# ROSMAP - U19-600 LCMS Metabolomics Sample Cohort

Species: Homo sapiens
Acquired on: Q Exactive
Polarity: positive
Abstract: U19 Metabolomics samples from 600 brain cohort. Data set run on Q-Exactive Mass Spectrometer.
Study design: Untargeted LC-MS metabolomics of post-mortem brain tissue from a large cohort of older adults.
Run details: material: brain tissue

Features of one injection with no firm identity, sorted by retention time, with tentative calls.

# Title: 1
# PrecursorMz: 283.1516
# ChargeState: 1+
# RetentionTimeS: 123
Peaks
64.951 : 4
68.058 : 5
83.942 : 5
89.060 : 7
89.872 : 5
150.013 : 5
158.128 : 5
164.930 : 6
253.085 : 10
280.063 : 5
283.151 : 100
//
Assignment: Ion formula probably C13H24NaO5+. A better scan would help confirm this.

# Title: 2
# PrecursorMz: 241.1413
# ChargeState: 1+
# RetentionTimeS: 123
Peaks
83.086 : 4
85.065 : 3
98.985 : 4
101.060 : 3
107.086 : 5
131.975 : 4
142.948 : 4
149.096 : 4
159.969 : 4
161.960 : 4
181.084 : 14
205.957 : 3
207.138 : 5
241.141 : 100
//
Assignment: Ion formula probably C11H22NaO4+. A better scan would help confirm this.

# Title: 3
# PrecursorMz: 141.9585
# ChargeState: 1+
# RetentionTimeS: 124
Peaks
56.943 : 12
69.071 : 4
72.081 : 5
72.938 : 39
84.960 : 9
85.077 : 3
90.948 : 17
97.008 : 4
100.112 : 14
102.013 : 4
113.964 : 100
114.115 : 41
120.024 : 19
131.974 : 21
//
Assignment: Likely inorganic or metal-containing ion.

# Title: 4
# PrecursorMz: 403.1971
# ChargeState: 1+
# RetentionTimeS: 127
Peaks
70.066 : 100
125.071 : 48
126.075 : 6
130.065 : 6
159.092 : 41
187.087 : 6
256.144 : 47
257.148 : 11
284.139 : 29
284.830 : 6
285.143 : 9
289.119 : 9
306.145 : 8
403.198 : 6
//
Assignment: [M+H]+ of C20H26N4O5; probably CC(O)C(NC(=O)C(Cc1c[nH]c2ccccc12)NC(=O)C1CCCN1)C(=O)O or a near isomer. Class: Carboxylic acids and derivatives.
Peak assignments: m/z 403.198 C20H27N4O5+ (precursor) | m/z 306.145 C15H20N3O4+ loss of C5H7NO | m/z 289.119 C15H17N2O4+ loss of C5H10N2O | m/z 284.139 C16H18N3O2+ loss of C4H9NO3 | m/z 256.144 C15H18N3O+ loss of C5H9NO4 | m/z 187.087 C11H11N2O+ | m/z 159.092 C10H11N2+ | m/z 130.065 C9H8N+ | m/z 125.071 C6H9N2O+ | m/z 70.066 C4H8N+
Structure candidates for C20H26N4O5 [M+H]+, most likely first: CC(O)C(NC(=O)C(Cc1c[nH]c2ccccc12)NC(=O)C1CCCN1)C(=O)O, p=0.73 | none of these, p=0.27

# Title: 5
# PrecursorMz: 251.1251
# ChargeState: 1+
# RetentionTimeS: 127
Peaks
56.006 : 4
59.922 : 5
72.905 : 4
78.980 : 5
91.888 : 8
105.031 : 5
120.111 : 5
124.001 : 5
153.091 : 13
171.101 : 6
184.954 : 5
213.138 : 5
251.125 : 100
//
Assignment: Composition C12H20NaO4+; not identified further. This ion alone may not settle the call.

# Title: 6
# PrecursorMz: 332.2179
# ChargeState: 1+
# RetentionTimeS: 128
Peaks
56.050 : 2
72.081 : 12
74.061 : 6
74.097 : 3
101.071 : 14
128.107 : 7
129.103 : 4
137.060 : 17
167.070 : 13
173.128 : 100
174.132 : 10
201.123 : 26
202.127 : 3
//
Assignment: Ion C15H30N3O5+, likely [M+H]+ of C15H29N3O5; structure open.
Peak assignments: m/z 201.123 C9H17N2O3+ loss of C6H13NO2 | m/z 173.128 C8H17N2O2+ loss of C7H13NO3 | m/z 167.070 C9H11O3+ loss of C6H19N3O2 | m/z 137.060 C8H9O2+ loss of C7H21N3O3 | m/z 128.107 C7H14NO+ | m/z 101.071 C4H9N2O+ | m/z 74.061 C3H8NO+ | m/z 72.081 C4H10N+
Structure candidates for C15H29N3O5 [M+H]+, most likely first: Thr-Val-Leu, CC(C)CC(NC(=O)C(NC(=O)C(N)C(C)O)C(C)C)C(=O)O, p=0.21 | Thr-Val-Ile, CCC(C)C(NC(=O)C(NC(=O)C(N)C(C)O)C(C)C)C(=O)O, p=0.09 | none of these, p=0.70

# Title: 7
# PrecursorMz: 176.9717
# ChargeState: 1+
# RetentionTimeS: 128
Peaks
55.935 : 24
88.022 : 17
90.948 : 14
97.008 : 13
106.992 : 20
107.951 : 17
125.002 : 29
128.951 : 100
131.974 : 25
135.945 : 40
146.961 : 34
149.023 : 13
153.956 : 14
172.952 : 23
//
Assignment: Likely inorganic or metal-containing ion.

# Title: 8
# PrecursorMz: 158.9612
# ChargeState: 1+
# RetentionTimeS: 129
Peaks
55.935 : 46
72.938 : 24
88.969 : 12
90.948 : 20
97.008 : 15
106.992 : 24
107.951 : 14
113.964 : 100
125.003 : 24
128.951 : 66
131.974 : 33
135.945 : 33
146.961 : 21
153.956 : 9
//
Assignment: Likely inorganic or metal-containing ion.

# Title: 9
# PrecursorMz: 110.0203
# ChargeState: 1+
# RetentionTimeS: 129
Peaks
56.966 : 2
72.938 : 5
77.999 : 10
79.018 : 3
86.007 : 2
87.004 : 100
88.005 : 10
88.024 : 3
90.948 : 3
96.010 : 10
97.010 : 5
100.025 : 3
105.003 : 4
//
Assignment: Reads as magnesium adduct ion (MgC2H4N3O+). A better scan would help confirm this.

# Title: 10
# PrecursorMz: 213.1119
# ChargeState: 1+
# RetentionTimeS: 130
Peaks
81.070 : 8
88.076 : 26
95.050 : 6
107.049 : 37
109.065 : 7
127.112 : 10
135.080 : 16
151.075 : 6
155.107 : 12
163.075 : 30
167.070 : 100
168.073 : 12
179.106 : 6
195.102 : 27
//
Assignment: Tentatively 4-(3-hydroxypropyl)-2,6-dimethoxyphenol, COc1cc(CCCO)cc(OC)c1O (C11H16O4, [M+H]+). Class: Phenols.
Peak assignments: m/z 195.102 C11H15O3+ loss of H2O | m/z 167.070 C9H11O3+ loss of C2H6O | m/z 163.075 C10H11O2+ loss of CH6O2 | m/z 155.107 C9H15O2+ loss of C2H2O2 | m/z 151.075 C9H11O2+ loss of C2H6O2 | m/z 135.080 C9H11O+ loss of C2H6O3 | m/z 127.112 C8H15O+ loss of C3H2O3 | m/z 109.065 C7H9O+ loss of C4H8O3 | m/z 107.049 C7H7O+ loss of C4H10O3 | m/z 95.050 C6H7O+ loss of C5H10O3 | m/z 81.070 C6H9+ loss of C5H8O4
Structure candidates for C11H16O4 [M+H]+, most likely first: 4-(3-hydroxypropyl)-2,6-dimethoxyphenol, COc1cc(CCCO)cc(OC)c1O, p=0.65 | none of these, p=0.35

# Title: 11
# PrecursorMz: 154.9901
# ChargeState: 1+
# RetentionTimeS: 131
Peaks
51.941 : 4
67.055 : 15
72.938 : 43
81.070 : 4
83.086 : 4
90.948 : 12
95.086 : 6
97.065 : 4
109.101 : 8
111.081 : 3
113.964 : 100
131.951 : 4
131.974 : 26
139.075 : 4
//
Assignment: Reads as iron adduct ion (FeC4H7N2O+).

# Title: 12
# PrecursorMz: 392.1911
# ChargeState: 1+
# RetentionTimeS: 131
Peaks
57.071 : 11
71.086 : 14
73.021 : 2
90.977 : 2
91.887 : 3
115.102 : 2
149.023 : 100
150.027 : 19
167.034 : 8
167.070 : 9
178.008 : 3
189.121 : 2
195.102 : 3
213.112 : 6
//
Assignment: [M+NH4]+ of C17H26O9; a weak lead is Dihydrosyringin, COc1cc(CCCO)cc(OC)c1OC1OC(CO)C(O)C(O)C1O or something close to it.
Peak assignments: m/z 213.112 C11H17O4+ loss of C6H13NO5 | m/z 167.070 C9H11O3+ | m/z 167.034 C8H7O4+ | m/z 149.023 C8H5O3+ | m/z 71.086 C5H11+ | m/z 57.071 C4H9+
Structure candidates for C17H26O9 [M+NH4]+, most likely first: Dihydrosyringin, COc1cc(CCCO)cc(OC)c1OC1OC(CO)C(O)C(O)C1O, p=0.34 | none of these, p=0.66

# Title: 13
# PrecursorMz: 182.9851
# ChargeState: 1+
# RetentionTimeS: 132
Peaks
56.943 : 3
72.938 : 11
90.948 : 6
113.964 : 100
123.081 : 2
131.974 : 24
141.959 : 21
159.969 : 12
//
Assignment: Likely inorganic or metal-containing ion.

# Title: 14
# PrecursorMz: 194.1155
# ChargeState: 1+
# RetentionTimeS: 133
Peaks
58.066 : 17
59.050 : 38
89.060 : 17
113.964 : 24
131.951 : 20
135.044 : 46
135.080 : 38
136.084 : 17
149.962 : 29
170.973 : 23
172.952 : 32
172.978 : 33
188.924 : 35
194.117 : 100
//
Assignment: Likely inorganic or metal-containing ion. A better scan would help confirm this.

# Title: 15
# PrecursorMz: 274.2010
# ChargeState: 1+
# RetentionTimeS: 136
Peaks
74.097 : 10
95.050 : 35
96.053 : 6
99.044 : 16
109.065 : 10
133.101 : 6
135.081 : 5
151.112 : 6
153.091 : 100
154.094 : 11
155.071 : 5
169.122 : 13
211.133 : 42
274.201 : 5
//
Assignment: Ion formula probably C14H28NO4+.
Peak assignments: m/z 274.201 C14H28NO4+ (precursor) | m/z 211.133 C12H19O3+ loss of C2H9NO | m/z 169.122 C10H17O2+ loss of C4H11NO2 | m/z 135.081 C9H11O+ loss of C5H17NO3 | m/z 133.101 C10H13+ loss of C4H15NO4 | m/z 109.065 C7H9O+ loss of C7H19NO3 | m/z 99.044 C5H7O2+ loss of C9H21NO2 | m/z 95.050 C6H7O+ loss of C8H21NO3
